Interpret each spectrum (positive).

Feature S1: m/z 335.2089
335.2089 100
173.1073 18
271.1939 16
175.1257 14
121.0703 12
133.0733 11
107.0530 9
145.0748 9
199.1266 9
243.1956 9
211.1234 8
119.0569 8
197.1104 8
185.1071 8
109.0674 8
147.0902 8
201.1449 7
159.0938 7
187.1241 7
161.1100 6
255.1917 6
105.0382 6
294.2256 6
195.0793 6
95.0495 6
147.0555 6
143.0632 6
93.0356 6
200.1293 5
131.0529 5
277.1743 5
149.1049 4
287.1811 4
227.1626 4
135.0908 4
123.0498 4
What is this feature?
By mass alone: 173.1073 C11H13N2+, 95.0495 C6H7O+. Retention 4.6 min.

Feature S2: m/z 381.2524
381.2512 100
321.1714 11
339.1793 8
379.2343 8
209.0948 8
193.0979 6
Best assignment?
Ion formula probably C22H34N2NaO2+. Retention 4.8 min.

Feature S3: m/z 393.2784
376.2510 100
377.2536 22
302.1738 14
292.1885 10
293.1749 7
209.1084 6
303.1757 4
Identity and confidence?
Precursor loses NH3 to 376.2510. Candidate ion formulas, none certain: C19H41N2O4S+ 0.37. Retention 4.5 min.

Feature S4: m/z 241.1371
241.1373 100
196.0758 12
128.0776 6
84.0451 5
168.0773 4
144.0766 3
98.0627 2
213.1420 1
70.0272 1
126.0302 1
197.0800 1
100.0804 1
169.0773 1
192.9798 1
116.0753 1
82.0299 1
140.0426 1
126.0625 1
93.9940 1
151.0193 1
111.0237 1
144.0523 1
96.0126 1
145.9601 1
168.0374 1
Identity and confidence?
Precursor loses CO to 213.1420. By mass alone: 144.0766 C5H10N3O2+. Retention 0.4 min.

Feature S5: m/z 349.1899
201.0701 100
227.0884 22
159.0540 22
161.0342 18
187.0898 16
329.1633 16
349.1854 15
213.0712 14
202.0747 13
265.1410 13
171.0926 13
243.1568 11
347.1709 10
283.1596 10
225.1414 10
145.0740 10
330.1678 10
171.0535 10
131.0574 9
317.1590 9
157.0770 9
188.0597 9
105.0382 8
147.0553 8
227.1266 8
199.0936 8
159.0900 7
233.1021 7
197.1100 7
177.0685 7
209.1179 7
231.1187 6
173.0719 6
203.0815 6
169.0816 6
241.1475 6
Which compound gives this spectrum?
By mass alone: 161.0342 C8H5N2O2+. Retention 3.6 min.

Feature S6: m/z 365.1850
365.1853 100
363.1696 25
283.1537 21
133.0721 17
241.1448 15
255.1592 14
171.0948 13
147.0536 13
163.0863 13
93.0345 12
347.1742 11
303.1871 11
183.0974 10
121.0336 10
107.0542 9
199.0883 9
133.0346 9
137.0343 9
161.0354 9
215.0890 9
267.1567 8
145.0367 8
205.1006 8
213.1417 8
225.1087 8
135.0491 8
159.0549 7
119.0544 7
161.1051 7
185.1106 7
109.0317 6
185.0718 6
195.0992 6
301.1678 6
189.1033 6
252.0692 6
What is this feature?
Precursor loses H2O to 347.1742, CH2O2 + H2O to 301.1678. By mass alone: 163.0863 C9H11N2O+, 159.0549 C9H7N2O+, 137.0343 C6H5N2O2+. Retention 3.4 min.

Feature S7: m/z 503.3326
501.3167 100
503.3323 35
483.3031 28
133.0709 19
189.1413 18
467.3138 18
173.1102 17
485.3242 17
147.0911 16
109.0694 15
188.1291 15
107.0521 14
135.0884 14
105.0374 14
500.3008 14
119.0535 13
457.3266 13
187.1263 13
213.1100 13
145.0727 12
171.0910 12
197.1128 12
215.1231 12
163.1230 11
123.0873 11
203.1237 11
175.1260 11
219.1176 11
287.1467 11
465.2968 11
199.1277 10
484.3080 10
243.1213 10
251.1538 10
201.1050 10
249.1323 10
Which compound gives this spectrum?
Precursor loses CH2O2 to 457.3266. By mass alone: 163.1230 C10H15N2+. Retention 4.0 min.

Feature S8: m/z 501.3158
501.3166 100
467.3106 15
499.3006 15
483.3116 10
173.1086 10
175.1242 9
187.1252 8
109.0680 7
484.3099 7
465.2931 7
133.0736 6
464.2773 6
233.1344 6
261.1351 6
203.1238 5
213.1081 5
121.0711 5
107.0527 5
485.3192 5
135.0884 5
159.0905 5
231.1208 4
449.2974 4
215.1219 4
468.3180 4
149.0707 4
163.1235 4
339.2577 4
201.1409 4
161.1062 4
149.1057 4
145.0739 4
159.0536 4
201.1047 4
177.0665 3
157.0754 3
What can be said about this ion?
Precursor loses 2 H2O to 465.2931. Retention 3.9 min.

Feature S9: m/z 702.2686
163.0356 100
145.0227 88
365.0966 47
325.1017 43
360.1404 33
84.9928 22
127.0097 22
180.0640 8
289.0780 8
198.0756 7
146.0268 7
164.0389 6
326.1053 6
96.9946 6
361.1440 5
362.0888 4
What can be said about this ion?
Unknown. Retention 0.3 min.

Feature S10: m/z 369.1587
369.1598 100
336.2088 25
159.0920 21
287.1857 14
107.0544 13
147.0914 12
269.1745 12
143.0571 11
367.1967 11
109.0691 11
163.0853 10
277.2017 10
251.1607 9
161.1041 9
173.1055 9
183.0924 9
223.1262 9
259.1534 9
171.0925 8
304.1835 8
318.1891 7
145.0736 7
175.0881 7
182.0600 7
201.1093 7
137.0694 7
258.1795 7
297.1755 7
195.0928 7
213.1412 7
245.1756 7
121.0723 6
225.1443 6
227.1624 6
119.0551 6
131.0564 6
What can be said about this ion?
By mass alone: 159.0920 C10H11N2+, 147.0914 C9H11N2+. Commonly read as 159.0920 (tryptophan immonium), though other structures fit. Retention 3.6 min.

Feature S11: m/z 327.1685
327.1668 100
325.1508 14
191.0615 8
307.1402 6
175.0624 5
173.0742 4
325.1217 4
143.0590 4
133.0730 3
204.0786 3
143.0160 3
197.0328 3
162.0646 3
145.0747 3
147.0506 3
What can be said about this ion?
Ion formula probably C17H24N2NaO3+. A better scan would help confirm this. Retention 2.6 min.

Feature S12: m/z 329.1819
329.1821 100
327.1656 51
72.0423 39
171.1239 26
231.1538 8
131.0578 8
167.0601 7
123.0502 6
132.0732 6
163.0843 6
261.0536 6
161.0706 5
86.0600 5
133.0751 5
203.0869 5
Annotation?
By mass alone: 171.1239 C7H15N4O+, 161.0706 C9H9N2O+, 86.0600 C4H8NO+. Retention 2.7 min.

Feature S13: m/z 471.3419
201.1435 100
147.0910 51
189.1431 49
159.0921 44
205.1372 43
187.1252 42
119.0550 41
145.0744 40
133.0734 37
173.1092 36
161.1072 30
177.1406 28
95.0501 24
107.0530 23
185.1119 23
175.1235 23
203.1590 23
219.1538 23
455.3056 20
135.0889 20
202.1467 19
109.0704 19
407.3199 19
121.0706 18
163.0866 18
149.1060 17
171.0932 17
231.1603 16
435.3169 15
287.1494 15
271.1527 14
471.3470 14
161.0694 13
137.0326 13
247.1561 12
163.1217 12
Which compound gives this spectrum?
By mass alone: 161.1072 C10H13N2+, 159.0921 C10H11N2+. Commonly read as 159.0921 (tryptophan immonium), though other structures fit. Retention 4.6 min.

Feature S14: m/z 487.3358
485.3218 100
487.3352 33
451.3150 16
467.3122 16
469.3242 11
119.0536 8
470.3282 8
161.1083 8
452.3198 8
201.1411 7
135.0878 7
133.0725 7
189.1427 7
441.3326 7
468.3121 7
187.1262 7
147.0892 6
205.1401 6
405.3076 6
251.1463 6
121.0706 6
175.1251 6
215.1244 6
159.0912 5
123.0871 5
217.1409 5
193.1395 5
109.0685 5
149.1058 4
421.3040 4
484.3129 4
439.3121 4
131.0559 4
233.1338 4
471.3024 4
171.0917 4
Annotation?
Precursor loses H2O to 469.3242, 2 H2O to 451.3150. By mass alone: 159.0912 C10H11N2+. Retention 4.6 min.

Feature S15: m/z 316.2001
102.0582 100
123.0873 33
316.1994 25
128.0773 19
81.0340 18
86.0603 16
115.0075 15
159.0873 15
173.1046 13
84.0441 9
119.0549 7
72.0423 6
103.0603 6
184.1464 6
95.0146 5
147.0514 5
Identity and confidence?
By mass alone: 86.0603 C4H8NO+, 84.0441 C4H6NO+. Retention 2.4 min.

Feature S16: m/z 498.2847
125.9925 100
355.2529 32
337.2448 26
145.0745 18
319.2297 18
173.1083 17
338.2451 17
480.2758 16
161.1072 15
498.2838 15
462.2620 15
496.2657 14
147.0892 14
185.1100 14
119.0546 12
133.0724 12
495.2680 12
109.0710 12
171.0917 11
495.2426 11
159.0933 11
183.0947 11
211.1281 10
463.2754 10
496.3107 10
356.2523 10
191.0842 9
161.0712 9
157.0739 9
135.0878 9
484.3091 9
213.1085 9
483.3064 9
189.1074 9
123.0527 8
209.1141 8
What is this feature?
Precursor loses 2 H2O to 462.2620. By mass alone: 171.0917 C11H11N2+, 161.1072 C10H13N2+. Retention 3.7 min.

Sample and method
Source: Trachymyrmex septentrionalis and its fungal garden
MS platform: impact HD
Study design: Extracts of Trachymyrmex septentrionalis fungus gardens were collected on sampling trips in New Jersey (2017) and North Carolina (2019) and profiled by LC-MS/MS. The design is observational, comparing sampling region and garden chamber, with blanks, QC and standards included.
Sample: extract: dichloromethane:methanol 2:1; material: fungus garden; latitude and longitude as deposited: 34.58 N, 78.45 W
Study: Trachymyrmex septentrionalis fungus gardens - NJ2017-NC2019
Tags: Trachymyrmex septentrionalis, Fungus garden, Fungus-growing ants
